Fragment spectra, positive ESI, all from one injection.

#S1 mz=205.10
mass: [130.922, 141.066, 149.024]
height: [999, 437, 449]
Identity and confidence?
Likely inorganic or metal-containing ion. This scan alone may not settle the call. tR 7.5 min.

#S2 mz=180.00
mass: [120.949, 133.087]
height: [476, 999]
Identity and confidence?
Likely inorganic or metal-containing ion. This scan alone may not settle the call. tR 7.5 min.

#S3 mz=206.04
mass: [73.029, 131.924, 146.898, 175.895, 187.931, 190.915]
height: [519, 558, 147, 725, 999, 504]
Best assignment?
Likely inorganic or metal-containing ion. This scan alone may not settle the call. tR 7.3 min.

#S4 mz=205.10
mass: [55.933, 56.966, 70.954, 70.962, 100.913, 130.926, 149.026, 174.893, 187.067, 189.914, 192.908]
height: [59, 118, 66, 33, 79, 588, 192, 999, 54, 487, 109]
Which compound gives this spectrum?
Likely inorganic or metal-containing ion. This scan alone may not settle the call. tR 7.4 min.

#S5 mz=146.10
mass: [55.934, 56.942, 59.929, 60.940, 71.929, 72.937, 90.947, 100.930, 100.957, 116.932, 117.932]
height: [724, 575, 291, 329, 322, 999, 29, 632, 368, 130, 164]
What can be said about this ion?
Likely inorganic or metal-containing ion. tR 7.4 min.

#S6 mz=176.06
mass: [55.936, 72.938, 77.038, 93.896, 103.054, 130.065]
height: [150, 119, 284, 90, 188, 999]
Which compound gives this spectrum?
Likely inorganic or metal-containing ion. This scan alone may not settle the call. tR 7.3 min.

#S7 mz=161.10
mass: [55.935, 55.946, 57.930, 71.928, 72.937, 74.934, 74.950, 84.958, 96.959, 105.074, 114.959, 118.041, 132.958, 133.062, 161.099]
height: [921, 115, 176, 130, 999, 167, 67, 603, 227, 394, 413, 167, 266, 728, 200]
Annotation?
Likely inorganic or metal-containing ion. This scan alone may not settle the call. tR 7.5 min.

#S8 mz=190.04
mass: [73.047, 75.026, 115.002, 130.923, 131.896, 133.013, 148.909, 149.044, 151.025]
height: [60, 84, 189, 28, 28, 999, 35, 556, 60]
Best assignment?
Likely inorganic or metal-containing ion. This scan alone may not settle the call. tR 7.3 min.

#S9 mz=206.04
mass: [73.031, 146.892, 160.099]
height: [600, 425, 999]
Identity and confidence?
Likely inorganic or metal-containing ion. This scan alone may not settle the call. tR 7.5 min.

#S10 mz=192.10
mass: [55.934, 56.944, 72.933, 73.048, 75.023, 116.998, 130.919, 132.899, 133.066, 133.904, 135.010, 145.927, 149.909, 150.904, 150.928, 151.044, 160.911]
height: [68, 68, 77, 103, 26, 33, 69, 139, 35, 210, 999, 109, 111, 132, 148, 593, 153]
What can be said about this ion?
Likely inorganic or metal-containing ion. This scan alone may not settle the call. tR 7.4 min.

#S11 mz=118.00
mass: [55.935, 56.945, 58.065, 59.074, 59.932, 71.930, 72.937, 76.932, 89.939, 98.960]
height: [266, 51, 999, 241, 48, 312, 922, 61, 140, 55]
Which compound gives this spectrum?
Likely inorganic or metal-containing ion. tR 7.4 min.

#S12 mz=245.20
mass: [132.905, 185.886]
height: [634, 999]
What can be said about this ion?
Likely inorganic or metal-containing ion. This scan alone may not settle the call. tR 7.5 min.

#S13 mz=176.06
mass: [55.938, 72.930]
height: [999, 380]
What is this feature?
Likely inorganic or metal-containing ion. This scan alone may not settle the call. tR 7.5 min.

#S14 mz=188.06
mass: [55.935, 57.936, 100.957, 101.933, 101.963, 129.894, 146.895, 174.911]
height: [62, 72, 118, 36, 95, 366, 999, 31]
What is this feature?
Likely inorganic or metal-containing ion. tR 7.4 min.

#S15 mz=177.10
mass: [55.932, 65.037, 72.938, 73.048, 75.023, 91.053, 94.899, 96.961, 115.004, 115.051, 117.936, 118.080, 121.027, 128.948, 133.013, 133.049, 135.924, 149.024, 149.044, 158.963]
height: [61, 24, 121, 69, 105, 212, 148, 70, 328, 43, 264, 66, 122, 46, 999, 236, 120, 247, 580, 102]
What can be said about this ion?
No formula scored well. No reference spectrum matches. tR 7.4 min.

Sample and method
Mass spectrometer: ABI Sciex 5600 TripleTOF
Run type: standard
Sample: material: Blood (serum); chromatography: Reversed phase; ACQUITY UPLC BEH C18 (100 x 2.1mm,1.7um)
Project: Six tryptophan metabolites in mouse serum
